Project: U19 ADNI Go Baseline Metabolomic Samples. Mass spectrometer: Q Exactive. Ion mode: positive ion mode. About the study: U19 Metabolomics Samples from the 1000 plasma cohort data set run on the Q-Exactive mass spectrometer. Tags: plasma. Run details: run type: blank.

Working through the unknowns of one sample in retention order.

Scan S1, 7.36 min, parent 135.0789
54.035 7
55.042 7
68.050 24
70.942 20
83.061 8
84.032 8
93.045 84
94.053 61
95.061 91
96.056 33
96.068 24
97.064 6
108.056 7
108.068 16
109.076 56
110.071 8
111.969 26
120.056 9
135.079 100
Precursor loses HCN to 108.068. Fragments with one fitting formula: 120.056 C6H6N3+, 108.056 C5H6N3+, 96.056 C4H6N3+, 95.061 C5H7N2+, 93.045 C5H5N2+, 83.061 C4H7N2+.

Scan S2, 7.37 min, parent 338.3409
57.071 4
60.045 4
83.086 6 C6H11+
88.076 7 C4H10NO+
102.092 5 C5H12NO+
256.263 100 C16H34NO+ (loss of C6H10)
257.266 20
338.341 92 C22H44NO+ precursor
[M+H]+ of C22H43NO; probably N-cyclohexylhexadecanamide, CCCCCCCCCCCCCCCC(=O)NC1CCCCC1 or a near isomer. Likely class: Fatty Acyls. Estimated probability 0.74.
Ranked candidates for C22H43NO [M+H]+: N-cyclohexylhexadecanamide, CCCCCCCCCCCCCCCC(=O)NC1CCCCC1 (0.74) | not listed (0.26)

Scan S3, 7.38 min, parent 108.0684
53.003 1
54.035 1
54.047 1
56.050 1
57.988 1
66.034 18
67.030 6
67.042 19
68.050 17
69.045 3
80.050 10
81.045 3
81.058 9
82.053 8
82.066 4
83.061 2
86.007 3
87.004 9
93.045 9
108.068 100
Precursor loses HCN to 81.058. Fragments with one fitting formula: 93.045 C5H5N2+, 81.045 C4H5N2+, 80.050 C5H6N+, 69.045 C3H5N2+.

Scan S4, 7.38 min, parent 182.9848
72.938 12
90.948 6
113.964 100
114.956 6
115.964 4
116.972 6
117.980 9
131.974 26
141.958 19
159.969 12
Reads as inorganic or metal-containing ion. Estimated probability 0.80.

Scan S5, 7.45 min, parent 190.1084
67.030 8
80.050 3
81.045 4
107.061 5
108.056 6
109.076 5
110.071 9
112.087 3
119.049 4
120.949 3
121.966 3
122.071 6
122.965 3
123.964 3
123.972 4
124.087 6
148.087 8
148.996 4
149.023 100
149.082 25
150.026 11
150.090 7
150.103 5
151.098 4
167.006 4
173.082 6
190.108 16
Ion formula C9H12N5+; adduct and structure open. A better scan would help confirm this. Some main peaks are unassigned, so the spectrum may be mixed.

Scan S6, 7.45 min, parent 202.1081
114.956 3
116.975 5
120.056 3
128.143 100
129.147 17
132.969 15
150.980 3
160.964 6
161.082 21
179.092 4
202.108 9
Ion formula C10H12N5+; adduct and structure open. A better scan would help confirm this. Some main peaks are unassigned, so the spectrum may be mixed.

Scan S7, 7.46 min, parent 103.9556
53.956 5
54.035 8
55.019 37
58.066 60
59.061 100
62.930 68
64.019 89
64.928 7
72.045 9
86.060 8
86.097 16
Unassigned.

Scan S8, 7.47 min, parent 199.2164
99.105 5
100.112 5 C6H14N+ (loss of C6H13N)
115.980 3
128.143 93 C8H18N+ (loss of C4H9N)
130.966 4
131.974 12
141.138 62 C8H17N2+ (loss of C4H10)
142.142 7
148.977 5
149.985 4
159.066 4
159.969 3
160.074 4
170.177 100
171.181 12
199.216 12 C12H27N2+ precursor
Ion formula probably C12H27N2+. Estimated probability 0.80.

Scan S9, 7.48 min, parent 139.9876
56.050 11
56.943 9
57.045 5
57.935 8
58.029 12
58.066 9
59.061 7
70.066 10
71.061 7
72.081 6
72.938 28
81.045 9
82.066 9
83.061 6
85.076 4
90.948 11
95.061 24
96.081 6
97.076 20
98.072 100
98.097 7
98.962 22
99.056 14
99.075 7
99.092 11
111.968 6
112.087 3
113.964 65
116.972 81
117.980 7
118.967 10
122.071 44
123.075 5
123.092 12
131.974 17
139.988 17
Reads as inorganic or metal-containing ion. A better scan would help confirm this. Estimated probability 0.78.

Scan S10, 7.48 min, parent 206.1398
56.050 21 C3H6N+
59.061 15 C2H7N2+
68.050 13 C4H6N+
70.066 15 C4H8N+
73.065 100
81.045 11 C4H5N2+
83.061 23 C4H7N2+
95.060 19 C5H7N2+
97.076 18 C5H9N2+
107.061 15 C6H7N2+ (loss of C4H9N3)
109.076 21 C6H9N2+ (loss of C4H7N3)
110.071 18 C5H8N3+ (loss of C5H8N2)
111.092 21 C6H11N2+ (loss of C4H5N3)
112.087 28 C5H10N3+ (loss of C5H6N2)
115.964 35
122.071 37 C6H8N3+ (loss of C4H8N2)
123.092 20 C7H11N2+ (loss of C3H5N3)
124.087 34 C6H10N3+ (loss of C4H6N2)
125.107 15 C7H13N2+ (loss of C3H3N3)
126.103 14 C6H12N3+ (loss of C4H4N2)
136.087 24 C7H10N3+ (loss of C3H6N2)
137.082 31 C6H9N4+ (loss of C4H7N)
138.102 17 C7H12N3+ (loss of C3H4N2)
148.087 28 C8H10N3+ (loss of C2H6N2)
151.098 14 C7H11N4+ (loss of C3H5N)
161.082 18 C8H9N4+ (loss of C2H7N)
163.097 22 C8H11N4+ (loss of C2H5N)
164.093 35 C7H10N5+ (loss of C3H6)
164.118 20 C9H14N3+ (loss of CH2N2)
165.077 27
165.113 51 C8H13N4+ (loss of C2H3N)
166.097 20
166.109 19 C7H12N5+ (loss of C3H4)
167.081 10
189.113 16 C10H13N4+ (loss of NH3)
206.139 47 C10H16N5+ precursor
Ion formula probably C10H16N5+. Estimated probability 0.76.

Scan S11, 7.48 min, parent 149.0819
66.034 3
67.030 100 C3H3N2+ (loss of C4H6N2)
68.033 4
68.050 5 C4H6N+ (loss of C3H3N3)
81.045 4 C4H5N2+ (loss of C3H4N2)
82.053 5
107.061 13 C6H7N2+ (loss of CH2N2)
108.056 10 C5H6N3+ (loss of C2H3N)
108.068 14 C6H8N2+•
109.064 7
109.076 14 C6H9N2+ (loss of CN2)
110.071 7 C5H8N3+ (loss of C2HN)
110.084 6
111.079 11
122.071 13 C6H8N3+ (loss of HCN)
134.071 3
140.082 5
149.082 29 C7H9N4+ precursor
Ion C7H9N4+, likely [M+H]+ of C7H8N4; structure open. Estimated probability 0.80.
Ranked candidates for C7H8N4 [M+H]+: (2,6-dimethylpyrimidin-4-yl)cyanamide, Cc1cc(NC#N)nc(C)n1 (0.22) | (4,6-Dimethylpyrimidin-2-yl)cyanamide, Cc1cc(C)nc(NC#N)n1 (0.14) | 5,7-dimethyl-[1,2,4]triazolo[1,5-a]pyrimidine, Cc1cc(C)n2ncnc2n1 (0.10) | not listed (0.54)

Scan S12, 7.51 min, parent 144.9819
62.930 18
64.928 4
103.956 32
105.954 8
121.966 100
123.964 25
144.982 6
Reads as inorganic or metal-containing ion. Estimated probability 0.80.

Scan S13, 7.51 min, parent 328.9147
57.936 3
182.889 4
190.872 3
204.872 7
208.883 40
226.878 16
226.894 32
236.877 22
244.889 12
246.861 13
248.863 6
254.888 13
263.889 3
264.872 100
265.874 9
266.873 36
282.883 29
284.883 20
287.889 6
Reads as inorganic or metal-containing ion. Estimated probability 0.80.

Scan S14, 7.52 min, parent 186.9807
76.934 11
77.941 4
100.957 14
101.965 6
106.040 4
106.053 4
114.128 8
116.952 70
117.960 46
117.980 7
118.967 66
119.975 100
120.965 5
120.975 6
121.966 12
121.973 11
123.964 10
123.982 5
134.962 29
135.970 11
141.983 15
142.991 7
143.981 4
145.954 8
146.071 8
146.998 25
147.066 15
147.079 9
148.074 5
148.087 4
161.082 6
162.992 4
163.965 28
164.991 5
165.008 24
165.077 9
Reads as inorganic or metal-containing ion. Estimated probability 0.80.

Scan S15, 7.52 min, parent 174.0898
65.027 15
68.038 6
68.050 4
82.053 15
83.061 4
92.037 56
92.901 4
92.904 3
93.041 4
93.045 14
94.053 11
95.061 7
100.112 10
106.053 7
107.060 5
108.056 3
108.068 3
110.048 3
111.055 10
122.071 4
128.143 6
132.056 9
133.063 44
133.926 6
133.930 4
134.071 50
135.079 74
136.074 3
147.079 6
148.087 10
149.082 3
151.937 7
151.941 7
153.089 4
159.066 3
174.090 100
Fragments with one fitting formula: 134.071 C7H8N3+, 132.056 C7H6N3+, 107.060 C6H7N2+, 95.061 C5H7N2+, 68.050 C4H6N+.

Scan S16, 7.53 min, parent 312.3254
57.071 7 C4H9+
63.937 1
65.075 1
66.043 1
69.071 2 C5H9+
71.086 3 C5H11+
74.061 3 C3H8NO+
77.106 1
85.102 2 C6H13+
88.076 12 C4H10NO+
92.050 1
95.086 3 C7H11+
97.076 1
102.092 7 C5H12NO+
109.133 1
130.122 1 C7H16NO+
186.065 1
201.885 1
241.073 3
268.096 7
269.767 1
286.108 2
290.912 2
312.325 100 C20H42NO+ precursor
[M+H]+ of C20H41NO; a weak lead is Icosanamide, CCCCCCCCCCCCCCCCCCCC(N)=O or something close to it. Estimated probability 0.66.
Ranked candidates for C20H41NO [M+H]+: Icosanamide, CCCCCCCCCCCCCCCCCCCC(N)=O (0.66) | 4-hexadecylmorpholine, CCCCCCCCCCCCCCCCN1CCOCC1 (0.07) | not listed (0.27)
